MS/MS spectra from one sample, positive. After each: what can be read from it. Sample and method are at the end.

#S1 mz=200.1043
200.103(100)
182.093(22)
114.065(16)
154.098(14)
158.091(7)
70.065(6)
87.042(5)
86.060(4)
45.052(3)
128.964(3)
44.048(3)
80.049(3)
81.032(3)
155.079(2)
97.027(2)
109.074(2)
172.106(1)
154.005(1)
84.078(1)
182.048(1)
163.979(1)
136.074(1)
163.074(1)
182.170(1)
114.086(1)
Mass differences fit C2H2O to 158.091. C8H14N3O3+; most likely C8H13N3O3 as [M+H]+. No structure assigned. Confidence 0.90. Observed at 1.3 min.
Structure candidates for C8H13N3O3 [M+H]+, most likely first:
  4-(2-imino-3-methyl-5-oxoimidazolidin-1-yl)butanoic acid, CN1CC(=O)N(CCCC(=O)O)C1=N 0.19
  CN1CC(=O)NC1=NCCCC(=O)O (in silico) 0.03
  none of these 0.78

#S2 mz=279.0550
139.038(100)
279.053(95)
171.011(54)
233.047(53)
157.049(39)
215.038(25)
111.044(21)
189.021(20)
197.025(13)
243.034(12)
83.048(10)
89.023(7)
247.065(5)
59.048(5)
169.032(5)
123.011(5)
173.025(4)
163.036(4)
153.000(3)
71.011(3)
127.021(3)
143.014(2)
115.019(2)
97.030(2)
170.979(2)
Mass differences fit CH2O2 to 233.047. C10H15O7S+; most likely C10H14O7S as [M+H]+. No structure assigned. Confidence 0.90. Observed at 1.4 min.
Structure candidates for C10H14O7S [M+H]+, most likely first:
  O=C(O)C(O)CSCC1=CC(O)C(O)C(O)C1=O (in silico) 0.09
  O=C(O)C(O)CSCC1C(=O)C(O)CC1C(=O)O (in silico) 0.04
  none of these 0.87

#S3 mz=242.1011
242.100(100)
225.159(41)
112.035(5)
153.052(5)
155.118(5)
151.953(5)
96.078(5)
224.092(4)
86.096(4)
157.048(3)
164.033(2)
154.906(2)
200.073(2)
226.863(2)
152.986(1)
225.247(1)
Best ion formula, uncertain: C9H17NNaO5+. Observed at 1.5 min.

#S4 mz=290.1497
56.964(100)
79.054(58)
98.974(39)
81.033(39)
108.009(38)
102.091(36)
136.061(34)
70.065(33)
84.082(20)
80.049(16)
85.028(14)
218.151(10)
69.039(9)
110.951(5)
C13H21N3NaO3+; most likely C13H21N3O3 as [M+Na]+. No structure assigned. Class: Carboxylic acids and derivatives. This ion alone may not settle the call. Confidence 0.85. Observed at 1.9 min.

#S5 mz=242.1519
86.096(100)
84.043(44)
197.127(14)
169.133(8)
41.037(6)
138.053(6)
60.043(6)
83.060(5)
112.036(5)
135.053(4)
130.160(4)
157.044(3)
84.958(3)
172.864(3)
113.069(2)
Mass differences fit CH3NO to 197.127. Main product ions: 197.127 C10H17N2O2+, 169.133 C9H17N2O+, 86.096 C5H12N+, 84.043 C4H6NO+. [M+H]+ of C11H19N3O3; a weak lead is CC(C)CC1NC(=O)C(CCC(N)=O)NC1=O or something close to it. Class: Carboxylic acids and derivatives. Confidence 0.60. Observed at 2.0 min.
Structure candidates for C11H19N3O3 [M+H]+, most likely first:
  CC(C)CC1NC(=O)C(CCC(N)=O)NC1=O 0.60
  none of these 0.40

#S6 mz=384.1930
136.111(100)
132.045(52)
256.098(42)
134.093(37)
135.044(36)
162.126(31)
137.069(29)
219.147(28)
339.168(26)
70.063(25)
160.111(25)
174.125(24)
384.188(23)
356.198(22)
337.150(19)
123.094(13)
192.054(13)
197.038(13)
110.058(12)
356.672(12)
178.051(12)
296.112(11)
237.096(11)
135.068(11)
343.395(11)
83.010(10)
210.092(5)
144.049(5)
Mass differences fit CH3NO to 339.168. Small ions: 162.126 C11H16N+, 160.111 C11H14N+, 136.111 C9H14N+. No formula scored well. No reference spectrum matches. Observed at 2.0 min.

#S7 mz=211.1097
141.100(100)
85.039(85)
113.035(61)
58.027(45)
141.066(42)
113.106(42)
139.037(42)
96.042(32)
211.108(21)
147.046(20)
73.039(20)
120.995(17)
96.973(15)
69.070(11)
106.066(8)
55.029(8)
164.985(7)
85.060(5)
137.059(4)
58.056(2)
C10H15N2O3+; most likely C10H14N2O3 as [M+H]+. No structure assigned. Confidence 0.76. Observed at 2.1 min.
Structure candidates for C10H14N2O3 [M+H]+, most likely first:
  Aprobarbital, C=CCC1(C(C)C)C(=O)NC(=O)NC1=O 0.29
  none of these 0.71

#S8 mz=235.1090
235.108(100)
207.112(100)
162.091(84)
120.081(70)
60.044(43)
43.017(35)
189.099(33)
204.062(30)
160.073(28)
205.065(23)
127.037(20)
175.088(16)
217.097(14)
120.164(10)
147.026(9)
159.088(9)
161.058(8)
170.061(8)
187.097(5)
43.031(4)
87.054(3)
Mass differences fit H2O to 217.097, CO to 207.112. Small ions: 120.081 C8H10N+, 60.044 C2H6NO+, 43.017 C2H3O+. Commonly read as 120.081 (phenylalanine immonium), though other structures fit. Formula candidates: C12H15N2O3+, score 0.92. The first would be C12H14N2O3 as [M+H]+. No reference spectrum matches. Observed at 2.1 min.

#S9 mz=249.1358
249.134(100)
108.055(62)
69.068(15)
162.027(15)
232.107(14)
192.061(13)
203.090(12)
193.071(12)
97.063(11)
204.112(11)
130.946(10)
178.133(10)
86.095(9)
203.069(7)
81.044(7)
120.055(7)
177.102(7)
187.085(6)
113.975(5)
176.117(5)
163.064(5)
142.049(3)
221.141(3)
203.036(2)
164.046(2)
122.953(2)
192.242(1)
Mass differences fit NH3 to 232.107, CH3NO to 204.112, C2H6O to 203.090, C4H8 to 193.071. Main product ions: 232.107 C12H14N3O2+, 108.055 C5H6N3+. Best ion formula, uncertain: C12H17N4O2+. Confidence 0.57. Observed at 2.2 min.
Structure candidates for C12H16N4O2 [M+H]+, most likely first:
  JBIR-74, CCC(C)C1NC(=O)C(=Cc2cnc[nH]2)NC1=O 0.20
  none of these 0.80

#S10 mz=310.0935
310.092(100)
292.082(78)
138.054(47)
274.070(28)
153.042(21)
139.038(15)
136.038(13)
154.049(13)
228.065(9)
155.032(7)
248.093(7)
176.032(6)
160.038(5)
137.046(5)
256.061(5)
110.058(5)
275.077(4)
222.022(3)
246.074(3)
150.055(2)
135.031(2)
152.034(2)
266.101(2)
Fragments: 274.070 C14H12NO5+, 139.038 C7H7O3+, 138.054 C7H8NO2+. C14H16NO7+; most likely C14H15NO7 as [M+H]+. No structure assigned. Class: Benzene and substituted derivatives. Confidence 0.85. Observed at 2.2 min.

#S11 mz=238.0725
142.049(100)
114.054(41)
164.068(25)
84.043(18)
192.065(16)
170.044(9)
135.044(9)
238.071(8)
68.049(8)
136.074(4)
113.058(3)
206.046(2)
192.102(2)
Mass differences fit CH2O2 to 192.065, C2H2O3 to 164.068. Assigned ions: 164.068 C9H10NO2+, 142.049 C6H8NO3+, 114.054 C5H8NO2+, 84.043 C4H6NO+. [M+H]+ of C11H11NO5; best candidate, uncertain: O=C(CN1C(=O)CCC1C(=O)O)c1ccco1. Class: Carboxylic acids and derivatives. Confidence 0.67. Observed at 2.2 min.
Structure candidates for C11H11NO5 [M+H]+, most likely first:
  O=C(CN1C(=O)CCC1C(=O)O)c1ccco1 0.67
  none of these 0.33

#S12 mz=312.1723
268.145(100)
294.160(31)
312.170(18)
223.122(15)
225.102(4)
Composition C18H22N3O2+; not identified further. Observed at 2.3 min.

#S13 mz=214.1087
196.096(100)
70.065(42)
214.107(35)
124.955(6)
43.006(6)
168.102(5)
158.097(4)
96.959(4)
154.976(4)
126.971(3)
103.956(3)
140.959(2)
Mass differences fit H2O to 196.096. C10H16NO4+; most likely C10H15NO4 as [M+H]+. No structure assigned. A better scan would help confirm this. Confidence 0.85. Observed at 2.4 min.

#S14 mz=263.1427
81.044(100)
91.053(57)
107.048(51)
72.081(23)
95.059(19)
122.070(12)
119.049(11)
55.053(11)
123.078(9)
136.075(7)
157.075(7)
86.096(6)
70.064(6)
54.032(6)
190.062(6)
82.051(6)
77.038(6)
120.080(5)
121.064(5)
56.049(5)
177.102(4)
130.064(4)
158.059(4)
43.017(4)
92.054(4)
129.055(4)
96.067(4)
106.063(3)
Small ions: 91.053 C7H7+, 86.096 C5H12N+, 77.038 C6H5+, 72.081 C4H10N+, 70.064 C4H8N+, 55.053 C4H7+. Commonly read as 91.053 (benzyl or tropylium), though other structures fit. Formula candidates: C11H23N2O3S+, score 0.08. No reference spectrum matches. Observed at 2.4 min.

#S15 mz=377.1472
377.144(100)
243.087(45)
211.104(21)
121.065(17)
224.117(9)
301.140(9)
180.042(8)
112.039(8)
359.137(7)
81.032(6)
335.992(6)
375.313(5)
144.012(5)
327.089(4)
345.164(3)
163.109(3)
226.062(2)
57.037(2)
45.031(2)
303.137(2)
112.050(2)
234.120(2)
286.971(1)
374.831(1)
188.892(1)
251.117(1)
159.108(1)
Assigned ions: 243.087 C12H11N4O2+, 121.065 C8H9O+. [M+H]+ of C17H20N4O6; best candidate, uncertain: Riboflavin, Cc1cc2nc3c(=O)[nH]c(=O)nc-3n(CC(O)C(O)C(O)CO)c2cc1C. Class: Pteridines and derivatives. Confidence 0.58. Observed at 2.6 min.
Structure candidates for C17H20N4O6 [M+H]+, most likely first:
  Riboflavin, Cc1cc2nc3c(=O)[nH]c(=O)nc-3n(CC(O)C(O)C(O)CO)c2cc1C 0.58
  Cc1ccc2c(nc3c(=O)[nH]c(=O)nc-3n2CC(O)C(O)C(O)CO)c1C 0.09
  C=c1nc2c(c(=O)[nH]1)=Nc1cc(C)c(O)cc1N2CC(O)C(O)C(O)CO 0.03
  none of these 0.30

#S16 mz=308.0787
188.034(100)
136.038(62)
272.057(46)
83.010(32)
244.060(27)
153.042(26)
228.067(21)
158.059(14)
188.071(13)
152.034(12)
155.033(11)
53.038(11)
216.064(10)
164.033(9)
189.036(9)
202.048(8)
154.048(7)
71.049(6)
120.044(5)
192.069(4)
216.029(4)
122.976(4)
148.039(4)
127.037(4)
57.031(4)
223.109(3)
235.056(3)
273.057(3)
Mass differences fit CH2O2 + H2O to 244.060. C14H14NO7+; most likely C14H13NO7 as [M+H]+. No structure assigned. Confidence 0.78. Observed at 2.6 min.
Structure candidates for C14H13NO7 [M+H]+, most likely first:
  Narciclasine, O=C1NC2C(=CC(O)C(O)C2O)c2cc3c(c(O)c21)OCO3 0.10
  CC1(C)OC(=O)C(=CNc2ccc(C(=O)O)c(O)c2)C(=O)O1 0.06
  none of these 0.84

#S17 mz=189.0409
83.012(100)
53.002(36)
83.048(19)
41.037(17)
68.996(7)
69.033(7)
Best ion formula, uncertain: C7H9O6+. Confidence 0.55. Observed at 2.7 min.
Structure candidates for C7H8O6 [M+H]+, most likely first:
  3-(methoxycarbonyl)pent-2-enedioic acid, COC(=O)C(=CC(=O)O)CC(=O)O 0.33
  3-acetyloxypent-2-enedioic acid, CC(=O)OC(=CC(=O)O)CC(=O)O 0.04
  none of these 0.63

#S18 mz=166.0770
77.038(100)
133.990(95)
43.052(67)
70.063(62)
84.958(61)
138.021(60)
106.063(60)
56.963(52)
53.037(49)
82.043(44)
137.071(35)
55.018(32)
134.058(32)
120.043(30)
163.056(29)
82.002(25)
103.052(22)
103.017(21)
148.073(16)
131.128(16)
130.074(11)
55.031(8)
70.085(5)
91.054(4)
No formula scored well. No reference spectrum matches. Observed at 3.1 min.

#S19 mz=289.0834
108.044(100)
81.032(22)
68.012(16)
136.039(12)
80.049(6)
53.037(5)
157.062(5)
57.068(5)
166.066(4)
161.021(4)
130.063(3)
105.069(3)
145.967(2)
C14H13N2O5+; most likely C14H12N2O5 as [M+H]+. No structure assigned. Confidence 0.79. Observed at 3.2 min.

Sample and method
Organism: Aspergillus parvulus
Mass spectrometer: 6545 Q-TOF LC/MS
Medium: malt extract autolysate agar (Oxoid)
Setting: agar plate screening
Strain: IBT 22039
Study: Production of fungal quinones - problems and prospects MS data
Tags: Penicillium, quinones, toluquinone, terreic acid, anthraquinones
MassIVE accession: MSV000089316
